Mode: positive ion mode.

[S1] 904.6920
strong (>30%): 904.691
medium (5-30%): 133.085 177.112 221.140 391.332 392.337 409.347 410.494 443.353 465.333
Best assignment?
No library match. No formula scored well. tR 9.3 min.

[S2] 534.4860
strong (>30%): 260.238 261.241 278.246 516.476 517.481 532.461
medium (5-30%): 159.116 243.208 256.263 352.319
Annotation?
C34H64NO3+; most likely C34H63NO3 as [M+H]+. No structure assigned. tR 10.6 min.
Peak formulas, by exact mass: 516.476 = C34H62NO2+ (loss of H2O) | 352.319 = C22H42NO2+ (loss of C12H22O) | 278.246 = C18H32NO+ | 256.263 = C16H34NO+ | 159.116 = C12H15+

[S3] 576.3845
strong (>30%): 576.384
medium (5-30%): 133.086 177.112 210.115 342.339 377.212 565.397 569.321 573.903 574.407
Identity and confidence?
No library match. No formula scored well. By mass alone: 133.086 C6H13O3+. Often a marker: 133.086 (polyethylene glycol unit); isomers are possible. tR 9.2 min.

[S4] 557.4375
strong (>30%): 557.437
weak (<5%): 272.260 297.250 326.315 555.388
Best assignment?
The ion is C30H62NaO7+. Another ion of the same compound would help confirm this. tR 9.6 min.

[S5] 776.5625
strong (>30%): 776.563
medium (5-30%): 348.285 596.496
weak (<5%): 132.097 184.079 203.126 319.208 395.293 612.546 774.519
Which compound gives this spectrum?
The ion is C43H79NNaO9+. Another ion of the same compound would help confirm this. tR 10.3 min.

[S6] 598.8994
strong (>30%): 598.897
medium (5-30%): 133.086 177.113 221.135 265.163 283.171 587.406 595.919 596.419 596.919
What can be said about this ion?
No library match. No formula scored well. tR 9.2 min.

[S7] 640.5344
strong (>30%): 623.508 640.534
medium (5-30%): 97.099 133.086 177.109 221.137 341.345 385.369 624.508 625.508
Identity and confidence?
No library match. No formula scored well. Neutral losses: NH3 to 623.508. By mass alone: 133.086 C6H13O3+. tR 9.5 min.

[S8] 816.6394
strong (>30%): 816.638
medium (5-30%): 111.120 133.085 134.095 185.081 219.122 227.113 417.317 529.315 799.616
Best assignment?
Tentative composition C42H90NO13+. tR 9.4 min.

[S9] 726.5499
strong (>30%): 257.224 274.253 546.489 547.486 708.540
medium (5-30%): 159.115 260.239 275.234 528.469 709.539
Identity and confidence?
C41H76NO9+; most likely C41H75NO9 as [M+H]+. No structure assigned. Class: Sphingolipids. tR 9.6 min.
Peak formulas, by exact mass: 708.540 = C41H74NO8+ (loss of H2O) | 547.486 = C39H63O+ (loss of C2H13NO8) | 546.489 = C35H64NO3+ (loss of C6H12O6) | 528.469 = C39H60+• | 274.253 = C19H32N+

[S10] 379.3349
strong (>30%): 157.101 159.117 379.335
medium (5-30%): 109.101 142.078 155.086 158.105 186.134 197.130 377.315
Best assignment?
Tentative composition C28H43+. tR 9.2 min.
Peak formulas, by exact mass: 379.335 = C28H43+ (precursor) | 159.117 = C12H15+ | 157.101 = C12H13+ | 155.086 = C12H11+ | 142.078 = C11H10+• | 109.101 = C8H13+
Possible structures (probability): Cc1c2c(cc3c1CCC1(C)C3CCC1C(C)CCC(C)C(C)C)CC(O)CC2 as [M+H-H2O]+, p=7% | Cc1c2c(cc3c1CCC1(C)C3CCC1C(C)CCC(C)C(C)C)CCC=C2 as [M+H]+, p=6% | other, p=87%

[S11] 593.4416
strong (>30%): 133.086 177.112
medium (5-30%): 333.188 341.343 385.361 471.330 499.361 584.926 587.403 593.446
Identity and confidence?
Tentative composition C35H61O7+. tR 9.1 min.

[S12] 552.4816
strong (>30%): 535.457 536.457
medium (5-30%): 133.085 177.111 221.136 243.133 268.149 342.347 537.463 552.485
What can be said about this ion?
C30H66NO7+; most likely C30H62O7 as [M+NH4]+. No structure assigned. Class: Organooxygen compounds. A better scan would help confirm this. tR 9.6 min.
Peak formulas, by exact mass: 552.485 = C30H66NO7+ (precursor) | 535.457 = C30H63O7+ (loss of NH3)
Possible structures for C30H62O7 [M+NH4]+ (probability): CCCCCCCCCCCCCCCCCCOCCOCCOCCOCCOCCOCCO, p=44% | other, p=56%

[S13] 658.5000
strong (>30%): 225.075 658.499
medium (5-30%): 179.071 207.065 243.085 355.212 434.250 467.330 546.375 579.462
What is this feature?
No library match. No formula scored well. tR 11.0 min.

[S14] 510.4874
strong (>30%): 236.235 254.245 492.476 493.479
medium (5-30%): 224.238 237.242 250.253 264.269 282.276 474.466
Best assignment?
Tentative composition C32H64NO3+. Another ion of the same compound would help confirm this. tR 10.7 min.
Peak formulas, by exact mass: 492.476 = C32H62NO2+ (loss of H2O) | 474.466 = C32H60NO+ (loss of 2 H2O) | 264.269 = C18H34N+ | 250.253 = C17H32N+ | 236.235 = C16H30N+

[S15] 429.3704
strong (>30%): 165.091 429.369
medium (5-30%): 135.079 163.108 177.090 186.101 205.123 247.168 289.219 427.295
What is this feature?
Tentative composition C29H49O2+. tR 10.4 min.

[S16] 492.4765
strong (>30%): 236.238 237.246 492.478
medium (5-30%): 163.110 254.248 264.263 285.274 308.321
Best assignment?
Tentative composition C32H62NO2+. tR 10.7 min.

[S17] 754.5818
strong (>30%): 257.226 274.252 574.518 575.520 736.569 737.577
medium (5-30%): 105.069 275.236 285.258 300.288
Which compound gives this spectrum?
Probably HexCer 37:3;O3, C43H79NO9, as [M+H]+. tR 10.3 min.
Peak formulas, by exact mass: 737.577 = C43H79NO8+• | 736.569 = C43H78NO8+ (loss of H2O) | 574.518 = C37H68NO3+ (loss of C6H12O6) | 300.288 = C18H38NO2+ | 285.258 = C21H33+ | 275.236 = C19H31O+ | 274.252 = C19H32N+ | 257.226 = C19H29+ | 105.069 = C8H9+

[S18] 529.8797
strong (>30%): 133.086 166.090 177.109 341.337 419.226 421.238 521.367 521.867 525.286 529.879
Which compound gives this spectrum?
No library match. No formula scored well. By mass alone: 133.086 C6H13O3+. Often a marker: 133.086 (polyethylene glycol unit); isomers are possible. tR 9.2 min.

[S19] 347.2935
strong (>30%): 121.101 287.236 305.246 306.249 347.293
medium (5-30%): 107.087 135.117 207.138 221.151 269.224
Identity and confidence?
Tentatively the lipid FA 20:4 ester of isopropanol (C23H38O2, [M+H]+). tR 9.7 min.
Peak formulas, by exact mass: 347.293 = C23H39O2+ (precursor) | 305.246 = C20H33O2+ (loss of C3H6) | 287.236 = C20H31O+ (loss of C3H8O) | 269.224 = C20H29+ (loss of C3H10O2) | 207.138 = C13H19O2+ (loss of C10H20) | 135.117 = C10H15+ | 121.101 = C9H13+

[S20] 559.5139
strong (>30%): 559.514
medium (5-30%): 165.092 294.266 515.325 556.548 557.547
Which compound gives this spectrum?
Tentative composition C34H68N2NaO2+. Another ion of the same compound would help confirm this. tR 12.0 min.

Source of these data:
Source: Alcyonacea (coral)
Instrument: maXis 4G
Preparation in this study: Extracts analysed on a maXis 4G Q-TOF mass spectrometer.
Study design: Extracts of coral samples and some cyanobacterial collections were profiled by LC-MS/MS for a GNPS molecular networking survey.
Method: maXis 4G, LC-MS/MS
Material: coral extract
Project: SIO coral
Tags: coral
